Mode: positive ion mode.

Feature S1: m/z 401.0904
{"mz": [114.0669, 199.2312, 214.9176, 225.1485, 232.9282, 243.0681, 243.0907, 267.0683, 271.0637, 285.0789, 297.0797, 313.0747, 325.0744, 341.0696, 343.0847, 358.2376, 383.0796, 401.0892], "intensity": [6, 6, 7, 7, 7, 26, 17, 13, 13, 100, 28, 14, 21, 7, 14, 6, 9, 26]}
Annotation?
Tentative formulas, best first: C17H21O9S+ 0.86; C20H18ClN2O5+ 0.13. Top candidate: [M+H]+ of C17H20O9S. If C17H21O9S+: peaks explained: 383.0796 C17H19O8S+, 343.0847 C15H19O7S+, 341.0696 C15H17O7S+, 325.0744 C15H17O6S+, 313.0747 C14H17O6S+, 297.0797 C14H17O5S+, 285.0789 C13H17O5S+, 271.0637 C12H15O5S+, 267.0683 C13H15O4S+, 243.0681 C11H15O4S+. Energy setting: 25.

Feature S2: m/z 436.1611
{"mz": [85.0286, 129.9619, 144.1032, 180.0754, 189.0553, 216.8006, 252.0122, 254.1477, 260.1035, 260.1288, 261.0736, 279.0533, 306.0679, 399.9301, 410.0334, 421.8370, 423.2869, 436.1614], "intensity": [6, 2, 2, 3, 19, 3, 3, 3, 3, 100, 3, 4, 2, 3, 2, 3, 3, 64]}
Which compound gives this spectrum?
Best ion formula, uncertain: C21H26NO9+. This scan alone may not settle the call. Energy setting: 25.
Fragment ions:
  m/z 85.0286 C4H5O2+
  m/z 189.0553 C11H9O3+
  m/z 260.1288 C15H18NO3+
  m/z 436.1614 precursor

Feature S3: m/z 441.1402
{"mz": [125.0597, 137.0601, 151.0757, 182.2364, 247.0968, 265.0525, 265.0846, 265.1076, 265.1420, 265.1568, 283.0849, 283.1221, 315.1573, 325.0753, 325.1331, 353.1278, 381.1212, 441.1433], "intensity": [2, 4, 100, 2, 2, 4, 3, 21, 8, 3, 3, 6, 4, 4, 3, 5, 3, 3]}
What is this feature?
Precursor loses C6H8O6 to 265.1076. Fragments with one fitting formula: 151.0757 C9H11O2+. Energy setting: 25.

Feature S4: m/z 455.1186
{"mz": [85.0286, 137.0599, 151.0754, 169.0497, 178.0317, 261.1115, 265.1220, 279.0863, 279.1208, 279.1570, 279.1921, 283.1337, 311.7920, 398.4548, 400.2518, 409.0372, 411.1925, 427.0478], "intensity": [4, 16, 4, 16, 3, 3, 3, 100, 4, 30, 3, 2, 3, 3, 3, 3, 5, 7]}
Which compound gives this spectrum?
Best ion formula, uncertain: C20H23O12+. Energy setting: 25.
Structure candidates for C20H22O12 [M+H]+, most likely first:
  CC(C)(O)C1Oc2c(cc3ccc(=O)oc3c2OC2OC(C(=O)O)C(O)C(O)C2O)C1O: 0.15
  none of these: 0.85
Fragment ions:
  m/z 137.0599 C8H9O2+
  m/z 169.0497 C8H9O4+
  m/z 279.0863 C14H15O6+

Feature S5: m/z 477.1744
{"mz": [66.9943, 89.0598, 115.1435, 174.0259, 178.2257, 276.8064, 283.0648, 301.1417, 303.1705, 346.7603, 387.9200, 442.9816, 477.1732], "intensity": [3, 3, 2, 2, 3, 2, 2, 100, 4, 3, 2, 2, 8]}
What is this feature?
Best ion formula, uncertain: C22H30NaO10+. This scan alone may not settle the call. Energy setting: 25.
Fragment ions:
  m/z 301.1417 C16H22NaO4+
  m/z 477.1732 precursor

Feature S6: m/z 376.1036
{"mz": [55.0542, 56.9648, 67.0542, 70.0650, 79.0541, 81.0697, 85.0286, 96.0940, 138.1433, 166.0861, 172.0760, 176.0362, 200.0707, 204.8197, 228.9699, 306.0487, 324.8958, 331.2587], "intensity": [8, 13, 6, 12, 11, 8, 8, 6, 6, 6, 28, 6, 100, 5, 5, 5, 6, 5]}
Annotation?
Best ion formula, uncertain: C18H18NO8+. This scan alone may not settle the call. Energy setting: 60.
Fragment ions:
  m/z 55.0542 C4H7+
  m/z 67.0542 C5H7+
  m/z 70.0650 C4H8N+
  m/z 79.0541 C6H7+
  m/z 81.0697 C6H9+
  m/z 85.0286 C4H5O2+
  m/z 166.0861 C9H12NO2+
  m/z 172.0760 C11H10NO+
  m/z 200.0707 C12H10NO2+

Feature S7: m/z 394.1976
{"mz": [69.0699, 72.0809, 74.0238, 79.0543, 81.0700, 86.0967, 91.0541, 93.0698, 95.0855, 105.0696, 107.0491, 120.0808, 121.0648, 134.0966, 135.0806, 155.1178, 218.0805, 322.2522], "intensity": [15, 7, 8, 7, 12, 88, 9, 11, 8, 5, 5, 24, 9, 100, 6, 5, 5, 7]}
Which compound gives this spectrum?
C19H28N3O6+; most likely C19H27N3O6 as [M+H]+. No structure assigned. Energy setting: 60.
Fragment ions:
  m/z 69.0699 C5H9+
  m/z 72.0809 C4H10N+
  m/z 74.0238 C2H4NO2+
  m/z 79.0543 C6H7+
  m/z 81.0700 C6H9+
  m/z 86.0967 C5H12N+
  m/z 91.0541 C7H7+
  m/z 93.0698 C7H9+
  m/z 95.0855 C7H11+
  m/z 105.0696 C8H9+
  m/z 107.0491 C7H7O+
  m/z 120.0808 C8H10N+
  m/z 121.0648 C8H9O+
  m/z 134.0966 C9H12N+
  m/z 135.0806 C9H11O+
  m/z 155.1178 C8H15N2O+

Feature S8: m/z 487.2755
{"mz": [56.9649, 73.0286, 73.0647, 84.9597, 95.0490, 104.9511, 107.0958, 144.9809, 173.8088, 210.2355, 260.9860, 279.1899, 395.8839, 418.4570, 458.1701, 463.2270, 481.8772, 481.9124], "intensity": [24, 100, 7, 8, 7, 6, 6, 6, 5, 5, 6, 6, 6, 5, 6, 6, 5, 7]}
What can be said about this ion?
Fragments with one fitting formula: 95.0490 C6H7O+, 73.0647 C4H9O+, 73.0286 C3H5O2+. Energy setting: 80.

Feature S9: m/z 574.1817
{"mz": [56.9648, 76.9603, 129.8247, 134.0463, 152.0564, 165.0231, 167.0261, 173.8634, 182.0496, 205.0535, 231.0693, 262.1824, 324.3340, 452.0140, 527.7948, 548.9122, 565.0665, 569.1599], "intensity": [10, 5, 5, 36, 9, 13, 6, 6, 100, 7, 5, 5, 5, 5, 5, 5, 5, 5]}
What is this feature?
Best ion formula, uncertain: C22H32N5O11S+. Energy setting: 80.
Fragment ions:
  m/z 134.0463 C5H4N5+
  m/z 165.0231 C6H5N4S+
  m/z 182.0496 C6H8N5S+
  m/z 205.0535 C8H13O4S+

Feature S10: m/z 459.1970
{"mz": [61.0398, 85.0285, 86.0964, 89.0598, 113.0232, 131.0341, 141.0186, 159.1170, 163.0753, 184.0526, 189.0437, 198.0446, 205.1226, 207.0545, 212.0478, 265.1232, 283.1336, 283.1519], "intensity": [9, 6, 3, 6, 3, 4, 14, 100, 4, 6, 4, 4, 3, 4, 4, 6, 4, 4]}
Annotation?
Fragments with one fitting formula: 159.1170 C12H15+, 141.0186 C6H5O4+, 89.0598 C4H9O2+, 85.0285 C4H5O2+. Energy setting: 40.

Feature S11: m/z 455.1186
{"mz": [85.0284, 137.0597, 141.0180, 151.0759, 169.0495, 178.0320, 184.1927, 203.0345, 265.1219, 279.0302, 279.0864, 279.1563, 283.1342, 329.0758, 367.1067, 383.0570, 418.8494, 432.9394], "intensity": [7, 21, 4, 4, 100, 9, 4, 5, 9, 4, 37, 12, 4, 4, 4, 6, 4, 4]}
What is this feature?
Precursor loses C6H8O6 to 279.0864. Fragments with one fitting formula: 85.0284 C4H5O2+. Energy setting: 40.

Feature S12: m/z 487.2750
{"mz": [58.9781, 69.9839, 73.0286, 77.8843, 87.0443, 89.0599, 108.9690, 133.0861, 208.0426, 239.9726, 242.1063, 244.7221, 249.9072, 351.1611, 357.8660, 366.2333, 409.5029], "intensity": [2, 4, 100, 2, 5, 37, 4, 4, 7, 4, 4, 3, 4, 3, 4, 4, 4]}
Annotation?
Fragments with one fitting formula: 89.0599 C4H9O2+, 73.0286 C3H5O2+. Often a marker: 89.0599 (polyethylene glycol unit); isomers are possible. Energy setting: 50.

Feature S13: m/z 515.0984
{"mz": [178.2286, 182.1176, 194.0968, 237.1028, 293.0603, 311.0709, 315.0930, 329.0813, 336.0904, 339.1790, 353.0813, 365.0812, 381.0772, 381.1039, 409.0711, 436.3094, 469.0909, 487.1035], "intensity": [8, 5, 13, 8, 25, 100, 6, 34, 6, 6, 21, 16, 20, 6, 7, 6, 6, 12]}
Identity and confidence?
Best ion formula, uncertain: C28H19O10+. This scan alone may not settle the call. Energy setting: 30.
Fragment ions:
  m/z 311.0709 C21H11O3+
  m/z 329.0813 C21H13O4+
  m/z 353.0813 C23H13O4+
  m/z 365.0812 C24H13O4+
  m/z 381.0772 C24H13O5+
  m/z 409.0711 C25H13O6+
  m/z 487.1035 C27H19O9+ loss of CO

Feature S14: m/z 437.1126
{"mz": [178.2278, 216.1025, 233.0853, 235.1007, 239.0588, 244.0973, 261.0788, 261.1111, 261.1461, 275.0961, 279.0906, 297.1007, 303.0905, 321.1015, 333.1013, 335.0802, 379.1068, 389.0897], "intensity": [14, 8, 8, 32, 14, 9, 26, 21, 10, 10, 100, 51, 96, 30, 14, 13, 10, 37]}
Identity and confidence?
Reads as metal adduct ion. Energy setting: 30.

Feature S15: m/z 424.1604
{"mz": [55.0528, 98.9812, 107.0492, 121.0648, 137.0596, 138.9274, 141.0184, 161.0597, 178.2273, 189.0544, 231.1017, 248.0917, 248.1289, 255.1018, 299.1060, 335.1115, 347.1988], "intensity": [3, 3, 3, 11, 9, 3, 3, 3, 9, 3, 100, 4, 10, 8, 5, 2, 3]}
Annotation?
[M+NH4]+ of C20H22O9; a weak lead is O=C(O)C1OC(Oc2cc(O)cc(CCc3cccc(O)c3)c2)C(O)C(O)C1O or something close to it. Likely class: Stilbenes. Energy setting: 30.
Structure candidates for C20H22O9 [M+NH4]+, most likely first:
  O=C(O)C1OC(Oc2cccc(CCc3cc(O)cc(O)c3)c2)C(O)C(O)C1O: 0.28
  O=C(O)C1OC(Oc2cc(O)cc(CCc3cccc(O)c3)c2)C(O)C(O)C1O: 0.19
  O=C(O)C1OC(Oc2cc(O)cc(CCc3ccccc3O)c2)C(O)C(O)C1O: 0.11
  dihydroresveratrol-3-O-glucuronide, O=C(O)C1OC(Oc2cc(O)cc(CCc3ccc(O)cc3)c2)C(O)C(O)C1O: 0.07
  none of these: 0.35
Fragment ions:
  m/z 121.0648 C8H9O+
  m/z 137.0596 C8H9O2+
  m/z 231.1017 C14H15O3+
  m/z 248.0917 C13H14NO4+
  m/z 248.1289 C14H18NO3+
  m/z 255.1018 C16H15O3+

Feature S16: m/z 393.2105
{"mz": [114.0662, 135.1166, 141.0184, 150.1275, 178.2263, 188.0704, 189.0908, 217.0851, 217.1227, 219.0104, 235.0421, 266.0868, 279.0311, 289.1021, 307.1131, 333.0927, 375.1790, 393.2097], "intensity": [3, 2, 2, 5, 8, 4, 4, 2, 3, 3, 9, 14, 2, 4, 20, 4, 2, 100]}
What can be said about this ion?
Best ion formula, uncertain: C16H34NaO9+. Another ion of the same compound would help confirm this. Energy setting: 30.

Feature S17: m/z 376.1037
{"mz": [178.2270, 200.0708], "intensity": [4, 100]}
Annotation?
Best ion formula, uncertain: C18H18NO8+. This scan alone may not settle the call. Energy setting: 30.
Fragment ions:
  m/z 200.0708 C12H10NO2+

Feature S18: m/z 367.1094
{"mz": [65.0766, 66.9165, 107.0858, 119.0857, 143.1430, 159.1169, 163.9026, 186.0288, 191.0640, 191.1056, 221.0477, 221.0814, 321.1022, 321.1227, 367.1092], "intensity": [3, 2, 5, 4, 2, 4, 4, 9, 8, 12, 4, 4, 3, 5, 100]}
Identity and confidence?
Fragments with one fitting formula: 159.1169 C12H15+, 143.1430 C9H19O+, 119.0857 C9H11+, 107.0858 C8H11+. Energy setting: 30.

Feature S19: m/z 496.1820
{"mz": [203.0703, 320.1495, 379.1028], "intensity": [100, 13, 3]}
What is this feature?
Best ion formula, uncertain: C23H30NO11+. This scan alone may not settle the call. Energy setting: 25.
Fragment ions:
  m/z 203.0703 C12H11O3+
  m/z 320.1495 C17H22NO5+

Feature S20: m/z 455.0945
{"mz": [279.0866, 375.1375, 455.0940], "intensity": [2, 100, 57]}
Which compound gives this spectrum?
C19H23N2O7S2+; most likely C19H22N2O7S2 as [M+H]+. No structure assigned. This scan alone may not settle the call. Energy setting: 10.
Fragment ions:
  m/z 375.1375 C19H23N2O4S+ loss of SO3
  m/z 455.0940 precursor

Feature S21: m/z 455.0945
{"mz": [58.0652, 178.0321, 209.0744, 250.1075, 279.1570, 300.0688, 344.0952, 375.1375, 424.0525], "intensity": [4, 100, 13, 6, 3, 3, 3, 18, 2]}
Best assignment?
C19H23N2O7S2+; most likely C19H22N2O7S2 as [M+H]+. No structure assigned. Energy setting: 30.
Fragment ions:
  m/z 58.0652 C3H8N+
  m/z 178.0321 C9H8NOS+
  m/z 209.0744 C10H13N2OS+
  m/z 250.1075 C13H16NO4+
  m/z 375.1375 C19H23N2O4S+ loss of SO3

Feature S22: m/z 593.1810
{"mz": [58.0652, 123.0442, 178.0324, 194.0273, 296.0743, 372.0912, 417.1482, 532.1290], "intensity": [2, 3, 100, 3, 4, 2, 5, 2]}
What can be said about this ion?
Tentative formulas, best first: C27H33N2O11S+ 0.36. Energy setting: 30.

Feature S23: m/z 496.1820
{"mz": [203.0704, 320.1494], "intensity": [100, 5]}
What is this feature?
Best ion formula, uncertain: C23H30NO11+. This scan alone may not settle the call. Energy setting: 30.
Fragment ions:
  m/z 203.0704 C12H11O3+
  m/z 320.1494 C17H22NO5+

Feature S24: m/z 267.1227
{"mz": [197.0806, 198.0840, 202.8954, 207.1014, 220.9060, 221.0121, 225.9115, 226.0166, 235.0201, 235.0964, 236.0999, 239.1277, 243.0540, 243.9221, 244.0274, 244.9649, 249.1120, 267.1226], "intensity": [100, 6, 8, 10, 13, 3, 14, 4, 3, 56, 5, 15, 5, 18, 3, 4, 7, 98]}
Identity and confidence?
C14H19O5+; most likely C14H18O5 as [M+H]+. No structure assigned. Energy setting: 10.
Fragment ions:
  m/z 197.0806 C10H13O4+ loss of C4H6O
  m/z 207.1014 C12H15O3+ loss of C2H4O2
  m/z 235.0964 C13H15O4+ loss of CH4O
  m/z 239.1277 C13H19O4+ loss of CO
  m/z 249.1120 C14H17O4+ loss of H2O
  m/z 267.1226 precursor

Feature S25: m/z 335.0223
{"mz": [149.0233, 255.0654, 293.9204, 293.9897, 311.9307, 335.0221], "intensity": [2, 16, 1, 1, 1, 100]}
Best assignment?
Best ion formula, uncertain: C15H11O7S+. Energy setting: 10.
Fragment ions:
  m/z 149.0233 C8H5O3+
  m/z 255.0654 C15H11O4+ loss of SO3
  m/z 335.0221 precursor

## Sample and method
Organism listed for the study: Homo sapiens
Title: Recurrent unidentified spectra of human urine (consensus spectra)
